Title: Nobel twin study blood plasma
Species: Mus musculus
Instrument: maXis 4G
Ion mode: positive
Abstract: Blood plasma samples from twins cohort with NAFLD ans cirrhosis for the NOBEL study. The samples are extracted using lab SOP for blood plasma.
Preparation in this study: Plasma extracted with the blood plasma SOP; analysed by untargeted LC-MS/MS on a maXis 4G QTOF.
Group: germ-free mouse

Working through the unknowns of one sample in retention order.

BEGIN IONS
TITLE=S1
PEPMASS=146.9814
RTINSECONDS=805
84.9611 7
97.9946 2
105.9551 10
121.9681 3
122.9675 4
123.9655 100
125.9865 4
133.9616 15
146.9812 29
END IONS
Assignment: Reads as inorganic or metal-containing ion.

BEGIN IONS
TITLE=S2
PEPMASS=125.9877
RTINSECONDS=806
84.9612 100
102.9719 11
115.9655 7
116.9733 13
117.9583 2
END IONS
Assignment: Reads as inorganic or metal-containing ion.

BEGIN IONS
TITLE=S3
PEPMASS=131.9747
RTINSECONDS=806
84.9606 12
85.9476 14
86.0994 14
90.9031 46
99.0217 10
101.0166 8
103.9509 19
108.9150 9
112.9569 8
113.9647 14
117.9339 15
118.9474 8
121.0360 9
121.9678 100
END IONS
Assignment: Reads as inorganic or metal-containing ion.

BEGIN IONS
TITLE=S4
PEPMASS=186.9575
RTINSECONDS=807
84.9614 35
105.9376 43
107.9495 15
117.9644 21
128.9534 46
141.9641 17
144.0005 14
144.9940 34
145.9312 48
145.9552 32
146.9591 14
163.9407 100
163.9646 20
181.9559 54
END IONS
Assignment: Reads as inorganic or metal-containing ion.

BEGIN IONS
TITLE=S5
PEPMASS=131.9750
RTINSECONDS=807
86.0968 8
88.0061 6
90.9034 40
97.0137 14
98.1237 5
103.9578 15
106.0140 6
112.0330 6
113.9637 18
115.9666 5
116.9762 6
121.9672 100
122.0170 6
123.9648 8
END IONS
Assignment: Reads as inorganic or metal-containing ion.

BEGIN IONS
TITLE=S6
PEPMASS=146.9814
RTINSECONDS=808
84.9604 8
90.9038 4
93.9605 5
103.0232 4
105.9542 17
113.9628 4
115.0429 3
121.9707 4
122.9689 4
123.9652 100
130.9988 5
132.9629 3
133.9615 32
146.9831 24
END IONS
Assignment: Reads as inorganic or metal-containing ion.

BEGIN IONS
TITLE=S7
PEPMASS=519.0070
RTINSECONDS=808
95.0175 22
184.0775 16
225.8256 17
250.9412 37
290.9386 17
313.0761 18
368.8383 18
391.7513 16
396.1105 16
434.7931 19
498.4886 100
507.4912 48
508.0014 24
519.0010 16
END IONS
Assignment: Reads as inorganic or metal-containing ion.

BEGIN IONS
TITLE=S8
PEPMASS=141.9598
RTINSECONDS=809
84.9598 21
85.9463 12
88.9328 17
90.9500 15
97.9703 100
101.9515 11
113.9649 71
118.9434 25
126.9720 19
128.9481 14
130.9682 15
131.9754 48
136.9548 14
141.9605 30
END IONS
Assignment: Reads as inorganic or metal-containing ion.

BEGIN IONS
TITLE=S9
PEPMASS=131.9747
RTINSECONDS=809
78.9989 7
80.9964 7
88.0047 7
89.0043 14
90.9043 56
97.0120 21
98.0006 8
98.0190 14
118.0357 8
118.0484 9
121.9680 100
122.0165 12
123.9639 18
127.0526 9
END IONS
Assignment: Reads as inorganic or metal-containing ion. This scan alone may not settle the call.

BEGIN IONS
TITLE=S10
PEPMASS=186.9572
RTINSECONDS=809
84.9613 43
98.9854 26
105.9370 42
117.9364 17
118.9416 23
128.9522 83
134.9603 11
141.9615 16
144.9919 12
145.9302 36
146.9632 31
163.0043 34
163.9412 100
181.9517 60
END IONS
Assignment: Reads as inorganic or metal-containing ion.

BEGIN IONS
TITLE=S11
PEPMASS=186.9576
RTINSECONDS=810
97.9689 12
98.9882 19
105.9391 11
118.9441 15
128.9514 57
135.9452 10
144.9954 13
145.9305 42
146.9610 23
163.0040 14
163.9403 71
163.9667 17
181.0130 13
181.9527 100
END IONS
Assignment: Reads as inorganic or metal-containing ion.

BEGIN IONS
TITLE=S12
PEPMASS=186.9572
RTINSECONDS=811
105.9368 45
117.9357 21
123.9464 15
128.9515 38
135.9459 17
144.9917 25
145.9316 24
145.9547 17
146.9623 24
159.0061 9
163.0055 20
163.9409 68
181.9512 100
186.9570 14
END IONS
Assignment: Reads as inorganic or metal-containing ion.

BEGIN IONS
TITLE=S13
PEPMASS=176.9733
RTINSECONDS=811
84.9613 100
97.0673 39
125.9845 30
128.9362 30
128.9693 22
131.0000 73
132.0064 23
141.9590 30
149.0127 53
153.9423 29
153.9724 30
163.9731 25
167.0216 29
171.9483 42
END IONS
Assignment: Reads as inorganic or metal-containing ion.

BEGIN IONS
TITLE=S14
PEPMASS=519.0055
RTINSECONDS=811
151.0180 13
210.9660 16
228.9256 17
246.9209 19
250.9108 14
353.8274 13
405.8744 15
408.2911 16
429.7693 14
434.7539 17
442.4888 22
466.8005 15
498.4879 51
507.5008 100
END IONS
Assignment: Reads as inorganic or metal-containing ion.

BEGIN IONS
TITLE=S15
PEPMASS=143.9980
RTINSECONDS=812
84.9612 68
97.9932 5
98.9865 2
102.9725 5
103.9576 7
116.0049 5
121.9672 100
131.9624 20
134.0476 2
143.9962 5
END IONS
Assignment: Reads as inorganic or metal-containing ion.

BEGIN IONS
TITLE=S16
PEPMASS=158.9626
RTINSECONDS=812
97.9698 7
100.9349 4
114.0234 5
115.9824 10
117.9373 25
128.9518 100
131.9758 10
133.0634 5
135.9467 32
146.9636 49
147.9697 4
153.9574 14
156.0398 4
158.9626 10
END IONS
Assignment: Reads as inorganic or metal-containing ion.

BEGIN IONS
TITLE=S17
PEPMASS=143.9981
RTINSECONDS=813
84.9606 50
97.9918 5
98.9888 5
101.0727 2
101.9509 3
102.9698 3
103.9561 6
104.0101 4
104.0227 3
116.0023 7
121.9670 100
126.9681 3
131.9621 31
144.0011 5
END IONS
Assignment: Reads as inorganic or metal-containing ion.

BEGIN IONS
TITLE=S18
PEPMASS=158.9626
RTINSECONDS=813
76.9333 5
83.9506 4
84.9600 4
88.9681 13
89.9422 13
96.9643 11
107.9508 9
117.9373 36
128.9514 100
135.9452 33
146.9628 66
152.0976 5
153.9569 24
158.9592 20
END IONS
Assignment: Reads as inorganic or metal-containing ion.

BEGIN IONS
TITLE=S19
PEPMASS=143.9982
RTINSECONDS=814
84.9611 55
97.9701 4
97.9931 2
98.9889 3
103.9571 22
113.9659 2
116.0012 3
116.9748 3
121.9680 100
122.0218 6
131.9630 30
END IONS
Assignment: Reads as inorganic or metal-containing ion.

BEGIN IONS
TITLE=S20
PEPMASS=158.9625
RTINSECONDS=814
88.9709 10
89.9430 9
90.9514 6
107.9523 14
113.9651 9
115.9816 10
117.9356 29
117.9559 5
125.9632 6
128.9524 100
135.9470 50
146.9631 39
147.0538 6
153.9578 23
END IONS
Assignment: Reads as inorganic or metal-containing ion.

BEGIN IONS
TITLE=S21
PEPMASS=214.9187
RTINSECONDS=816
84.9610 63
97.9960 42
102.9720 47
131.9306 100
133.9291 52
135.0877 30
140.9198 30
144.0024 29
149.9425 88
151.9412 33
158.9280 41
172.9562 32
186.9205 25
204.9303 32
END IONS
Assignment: Reads as inorganic or metal-containing ion.

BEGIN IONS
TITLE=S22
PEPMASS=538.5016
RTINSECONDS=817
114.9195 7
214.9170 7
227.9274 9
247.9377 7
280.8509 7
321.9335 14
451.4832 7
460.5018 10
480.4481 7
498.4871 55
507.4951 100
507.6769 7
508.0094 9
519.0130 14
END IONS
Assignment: Reads as inorganic or metal-containing ion.

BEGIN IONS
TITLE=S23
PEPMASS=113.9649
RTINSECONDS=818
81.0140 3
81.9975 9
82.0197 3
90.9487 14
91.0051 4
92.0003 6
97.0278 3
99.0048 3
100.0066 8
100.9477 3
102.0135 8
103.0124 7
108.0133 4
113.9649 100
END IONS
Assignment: Reads as inorganic or metal-containing ion. This scan alone may not settle the call.

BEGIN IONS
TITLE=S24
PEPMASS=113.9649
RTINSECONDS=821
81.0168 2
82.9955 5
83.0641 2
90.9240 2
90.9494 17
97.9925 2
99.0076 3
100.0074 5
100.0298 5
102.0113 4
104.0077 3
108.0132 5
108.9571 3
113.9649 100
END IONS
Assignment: Reads as inorganic or metal-containing ion. This scan alone may not settle the call.

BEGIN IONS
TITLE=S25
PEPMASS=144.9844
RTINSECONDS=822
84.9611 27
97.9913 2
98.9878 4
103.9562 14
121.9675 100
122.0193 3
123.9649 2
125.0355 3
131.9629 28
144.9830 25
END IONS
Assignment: Reads as inorganic or metal-containing ion.

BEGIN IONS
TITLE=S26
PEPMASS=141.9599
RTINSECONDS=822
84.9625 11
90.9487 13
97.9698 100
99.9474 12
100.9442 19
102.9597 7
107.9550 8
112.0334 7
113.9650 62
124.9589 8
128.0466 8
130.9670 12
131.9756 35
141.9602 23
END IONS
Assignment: Reads as inorganic or metal-containing ion.

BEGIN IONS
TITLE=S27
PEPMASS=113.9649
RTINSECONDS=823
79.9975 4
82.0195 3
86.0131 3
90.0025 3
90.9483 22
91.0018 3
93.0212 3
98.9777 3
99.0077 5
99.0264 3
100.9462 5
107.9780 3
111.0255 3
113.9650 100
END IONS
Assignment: Reads as inorganic or metal-containing ion. This scan alone may not settle the call.

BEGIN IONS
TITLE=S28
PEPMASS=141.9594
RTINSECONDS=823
84.9597 12
97.9701 100 C3NOS+ loss of CO2
98.9714 8
100.9455 13
101.0214 8
101.9561 9
108.1147 9
113.9640 56 C3NO2S+ loss of CO
114.9630 9
117.9466 14
126.9735 15
129.0302 8
131.9760 23
141.9576 32 C4NO3S+ precursor
END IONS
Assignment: Tentative composition C4NO3S+.

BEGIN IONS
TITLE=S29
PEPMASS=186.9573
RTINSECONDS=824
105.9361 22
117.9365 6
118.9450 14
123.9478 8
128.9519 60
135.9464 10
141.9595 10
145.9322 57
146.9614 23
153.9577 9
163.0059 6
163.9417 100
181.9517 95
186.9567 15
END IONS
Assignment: Reads as inorganic or metal-containing ion.
